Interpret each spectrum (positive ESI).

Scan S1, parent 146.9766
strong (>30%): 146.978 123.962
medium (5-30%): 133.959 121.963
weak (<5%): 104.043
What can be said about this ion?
Likely inorganic or metal-containing ion. tR 622 s.

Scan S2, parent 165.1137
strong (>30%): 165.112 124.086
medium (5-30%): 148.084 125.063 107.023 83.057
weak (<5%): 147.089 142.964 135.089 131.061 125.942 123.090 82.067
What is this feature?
Composition C8H13N4+; not identified further. This scan alone may not settle the call. tR 557 s.

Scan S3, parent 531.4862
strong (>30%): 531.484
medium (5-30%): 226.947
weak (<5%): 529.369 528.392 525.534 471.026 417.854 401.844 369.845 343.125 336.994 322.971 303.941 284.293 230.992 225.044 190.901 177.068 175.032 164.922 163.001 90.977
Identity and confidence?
Tentative composition C32H64N2NaO2+. This ion alone may not settle the call. tR 584 s.

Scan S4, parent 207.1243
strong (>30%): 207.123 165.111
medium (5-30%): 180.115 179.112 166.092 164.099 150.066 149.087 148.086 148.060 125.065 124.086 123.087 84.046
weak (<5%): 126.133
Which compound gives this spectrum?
Composition C10H15N4O+; not identified further. This scan alone may not settle the call. tR 562 s.

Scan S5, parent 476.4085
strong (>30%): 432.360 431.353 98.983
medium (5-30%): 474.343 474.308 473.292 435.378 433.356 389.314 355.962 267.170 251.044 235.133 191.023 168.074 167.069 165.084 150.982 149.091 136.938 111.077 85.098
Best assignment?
Tentative composition C30H54NO3+. tR 553 s.
Fragment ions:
  432.360 C28H48O3+•
  431.353 C28H47O3+ loss of C2H7N
  235.133 C14H19O3+
  167.069 C9H11O3+

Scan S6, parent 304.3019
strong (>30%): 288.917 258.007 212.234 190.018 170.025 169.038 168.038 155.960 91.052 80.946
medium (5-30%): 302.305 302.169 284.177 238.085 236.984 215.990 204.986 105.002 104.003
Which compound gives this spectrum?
Tentative composition C21H38N+. This scan alone may not settle the call. Some main peaks are unassigned, so the spectrum may be mixed. tR 605 s.

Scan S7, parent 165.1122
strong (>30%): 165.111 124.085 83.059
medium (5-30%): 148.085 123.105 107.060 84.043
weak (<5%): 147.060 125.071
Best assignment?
Low-mass fragments fit 107.060 C6H7N2+. tR 586 s.

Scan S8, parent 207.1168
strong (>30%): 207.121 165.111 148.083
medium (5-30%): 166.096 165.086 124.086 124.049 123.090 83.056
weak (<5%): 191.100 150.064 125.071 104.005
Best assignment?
No annotation. tR 561 s.

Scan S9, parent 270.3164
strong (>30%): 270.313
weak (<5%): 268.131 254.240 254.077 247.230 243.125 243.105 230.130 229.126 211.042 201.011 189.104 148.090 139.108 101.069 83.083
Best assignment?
Tentative composition C18H40N+. This scan alone may not settle the call. tR 574 s.

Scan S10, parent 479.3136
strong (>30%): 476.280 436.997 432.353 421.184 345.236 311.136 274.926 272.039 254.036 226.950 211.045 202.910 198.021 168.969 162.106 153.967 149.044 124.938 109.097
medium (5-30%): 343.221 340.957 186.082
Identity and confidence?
Tentative composition C24H48O7P+. This scan alone may not settle the call. tR 610 s.

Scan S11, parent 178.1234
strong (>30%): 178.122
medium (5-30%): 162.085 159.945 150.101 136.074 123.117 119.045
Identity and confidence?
Composition C11H16NO+; not identified further. This scan alone may not settle the call. tR 567 s.

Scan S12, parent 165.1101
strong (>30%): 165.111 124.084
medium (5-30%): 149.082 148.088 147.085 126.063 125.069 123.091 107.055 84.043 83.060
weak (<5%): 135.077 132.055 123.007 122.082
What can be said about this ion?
Low-mass fragments fit 83.060 C4H7N2+. tR 586 s.

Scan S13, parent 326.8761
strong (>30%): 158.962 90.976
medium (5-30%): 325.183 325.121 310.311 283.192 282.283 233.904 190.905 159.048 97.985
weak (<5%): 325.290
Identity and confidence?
Likely salt cluster ion: C2H6O6Cl2Na4K+. tR 595 s.

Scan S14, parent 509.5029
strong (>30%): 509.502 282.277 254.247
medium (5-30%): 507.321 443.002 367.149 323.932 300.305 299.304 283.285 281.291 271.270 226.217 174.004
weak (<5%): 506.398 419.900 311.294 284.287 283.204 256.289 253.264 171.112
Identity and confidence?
Tentative composition C32H65N2O2+. This scan alone may not settle the call. tR 583 s.
Fragment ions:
  509.502 precursor
  311.294 C20H39O2+
  299.304 C18H39N2O+
  282.277 C18H36NO+
  254.247 C16H32NO+
  253.264 C16H33N2+
  226.217 C14H28NO+
  171.112 C8H15N2O2+
Candidates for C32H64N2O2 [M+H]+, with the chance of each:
  N-[2-(tetradecanoylamino)ethyl]hexadecanamide, CCCCCCCCCCCCCCCC(=O)NCCNC(=O)CCCCCCCCCCCCC: 11%
  N-[4-(tetradecanoylamino)butyl]tetradecanamide, CCCCCCCCCCCCCC(=O)NCCCCNC(=O)CCCCCCCCCCCCC: 3%
  something else: 86%

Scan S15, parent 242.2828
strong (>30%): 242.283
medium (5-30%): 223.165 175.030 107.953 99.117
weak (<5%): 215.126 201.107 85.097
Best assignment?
Composition C16H36N+; not identified further. This scan alone may not settle the call. tR 590 s.

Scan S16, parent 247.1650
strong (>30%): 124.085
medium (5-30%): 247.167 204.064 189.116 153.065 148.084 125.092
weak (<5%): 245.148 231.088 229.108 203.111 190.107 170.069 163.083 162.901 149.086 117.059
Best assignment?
Tentative composition C12H19N6+. This scan alone may not settle the call. Some main peaks are unassigned, so the spectrum may be mixed. tR 566 s.

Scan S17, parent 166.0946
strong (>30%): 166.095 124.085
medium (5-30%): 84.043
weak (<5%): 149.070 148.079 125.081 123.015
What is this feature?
Low-mass fragments fit 125.081 C5H9N4+. Formula candidates: C6H13N3NaO+, score 0.13. tR 555 s.

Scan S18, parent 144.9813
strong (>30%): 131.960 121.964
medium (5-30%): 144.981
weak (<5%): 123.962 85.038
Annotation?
Likely inorganic or metal-containing ion. tR 625 s.

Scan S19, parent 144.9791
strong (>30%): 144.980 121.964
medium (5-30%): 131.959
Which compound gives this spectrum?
Likely inorganic or metal-containing ion. This scan alone may not settle the call. tR 618 s.

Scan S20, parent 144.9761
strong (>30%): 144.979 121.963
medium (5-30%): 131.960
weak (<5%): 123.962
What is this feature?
Likely inorganic or metal-containing ion. tR 623 s.

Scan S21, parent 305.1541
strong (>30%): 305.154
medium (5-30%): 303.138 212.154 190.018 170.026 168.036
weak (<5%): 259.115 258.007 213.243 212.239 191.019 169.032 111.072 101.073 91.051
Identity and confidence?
Tentative composition C16H22ClN4+. This scan alone may not settle the call. tR 622 s.

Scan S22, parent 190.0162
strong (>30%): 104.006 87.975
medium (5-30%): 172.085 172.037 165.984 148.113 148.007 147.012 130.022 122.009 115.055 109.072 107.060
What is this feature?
No confident match or formula. tR 619 s.

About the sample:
Organism: Homo sapiens
MS platform: maXis impact HD
This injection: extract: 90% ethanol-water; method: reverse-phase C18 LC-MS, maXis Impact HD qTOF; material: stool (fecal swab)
Study: American Gut Phase 1 - Metabolomics
Keywords: human, stool, fecal, metabolome
MassIVE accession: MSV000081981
